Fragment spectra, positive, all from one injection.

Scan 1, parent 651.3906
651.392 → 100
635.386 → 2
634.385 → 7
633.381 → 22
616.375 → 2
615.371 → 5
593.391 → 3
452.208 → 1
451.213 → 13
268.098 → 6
Precursor loses H2O to 633.381, 2 H2O to 615.371. Eluted at 4.1 min.

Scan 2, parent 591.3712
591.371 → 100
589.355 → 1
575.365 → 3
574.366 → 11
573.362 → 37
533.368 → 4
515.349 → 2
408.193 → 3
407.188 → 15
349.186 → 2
Precursor loses H2O to 573.362. Tentative formulas, best first: C37H51O6+ 0.49. Eluted at 5.0 min.

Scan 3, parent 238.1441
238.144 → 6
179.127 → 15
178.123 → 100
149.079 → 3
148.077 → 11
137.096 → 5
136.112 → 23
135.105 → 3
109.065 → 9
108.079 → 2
Likely formula C13H19NO3 ([M+H]+, ion C13H20NO3+). Eluted at 4.6 min.
Peak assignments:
- 109.065 = C7H9O+
- 136.112 = C9H14N+
- 137.096 = C9H13O+
- 148.077 = C9H10NO+
- 178.123 = C11H16NO+
- 238.144 = precursor

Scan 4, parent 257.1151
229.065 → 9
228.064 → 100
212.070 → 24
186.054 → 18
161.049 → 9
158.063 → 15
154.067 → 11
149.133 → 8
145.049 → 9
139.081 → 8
The ion is C14H18NaO3+. This ion alone may not settle the call. Some main peaks are unassigned, so the spectrum may be mixed. Eluted at 4.9 min.

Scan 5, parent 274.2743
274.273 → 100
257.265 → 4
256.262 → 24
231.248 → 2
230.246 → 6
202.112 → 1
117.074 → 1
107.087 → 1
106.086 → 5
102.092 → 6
Likely formula C16H35NO2 ([M+H]+, ion C16H36NO2+). Eluted at 4.9 min.

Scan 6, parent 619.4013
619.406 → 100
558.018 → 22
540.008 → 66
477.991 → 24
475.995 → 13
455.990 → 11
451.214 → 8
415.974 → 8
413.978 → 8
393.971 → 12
Ion formula probably C30H60NaO11+. Some main peaks are unassigned, so the spectrum may be mixed. Eluted at 6.4 min.

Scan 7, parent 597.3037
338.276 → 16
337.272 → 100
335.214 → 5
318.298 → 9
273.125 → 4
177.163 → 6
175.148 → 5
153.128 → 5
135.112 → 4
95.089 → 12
The ion is C27H50O12P+. Eluted at 5.5 min.

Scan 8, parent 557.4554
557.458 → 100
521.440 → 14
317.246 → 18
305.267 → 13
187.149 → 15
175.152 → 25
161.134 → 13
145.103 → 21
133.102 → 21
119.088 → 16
Ion formula probably C36H61O4+. Eluted at 6.1 min.

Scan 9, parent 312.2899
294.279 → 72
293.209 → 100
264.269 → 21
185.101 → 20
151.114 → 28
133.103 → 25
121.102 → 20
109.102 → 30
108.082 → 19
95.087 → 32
The ion is C19H38NO2+. A better scan would help confirm this. Some main peaks are unassigned, so the spectrum may be mixed. Eluted at 5.7 min.

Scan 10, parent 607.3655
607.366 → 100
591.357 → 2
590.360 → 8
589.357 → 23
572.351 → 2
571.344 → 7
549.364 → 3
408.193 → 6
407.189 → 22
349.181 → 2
Precursor loses H2O to 589.357, 2 H2O to 571.344. Eluted at 4.1 min.

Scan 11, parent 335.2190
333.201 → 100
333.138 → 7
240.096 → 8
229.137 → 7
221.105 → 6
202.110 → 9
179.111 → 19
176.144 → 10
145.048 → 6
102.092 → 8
Ion formula probably C18H32NaO4+. A better scan would help confirm this. Eluted at 5.3 min.

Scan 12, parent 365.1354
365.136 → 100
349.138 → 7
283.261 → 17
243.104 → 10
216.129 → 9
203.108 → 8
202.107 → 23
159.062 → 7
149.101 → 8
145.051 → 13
Ion formula probably C20H22NaO5+. Eluted at 6.2 min.

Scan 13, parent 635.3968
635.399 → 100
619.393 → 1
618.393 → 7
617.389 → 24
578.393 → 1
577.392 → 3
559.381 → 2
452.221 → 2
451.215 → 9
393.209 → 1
Precursor loses H2O to 617.389. Tentative formulas, best first: C39H55O7+ 0.63. If right, neutral C39H54O7, [M+H]+. Under C39H55O7+: fragment formulas: 617.389 C39H53O6+, 577.392 C37H53O5+, 559.381 C37H51O4+, 451.215 C27H31O6+, 393.209 C25H29O4+. Eluted at 5.0 min.

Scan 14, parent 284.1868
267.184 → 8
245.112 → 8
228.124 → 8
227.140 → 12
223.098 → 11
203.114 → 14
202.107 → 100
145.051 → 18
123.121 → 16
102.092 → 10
Ion formula probably C15H26NO4+. A better scan would help confirm this. Eluted at 4.2 min.
Peak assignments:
- 102.092 = C5H12NO+
- 145.051 = C6H9O4+
- 202.107 = C9H16NO4+
- 228.124 = C11H18NO4+

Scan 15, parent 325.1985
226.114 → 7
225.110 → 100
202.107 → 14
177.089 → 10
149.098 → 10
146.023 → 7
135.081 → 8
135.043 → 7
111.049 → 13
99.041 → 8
Not annotated. Eluted at 4.5 min.

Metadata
Sample origin: Trachymyrmex septentrionalis fungus garden
Instrument: maXis
Sample: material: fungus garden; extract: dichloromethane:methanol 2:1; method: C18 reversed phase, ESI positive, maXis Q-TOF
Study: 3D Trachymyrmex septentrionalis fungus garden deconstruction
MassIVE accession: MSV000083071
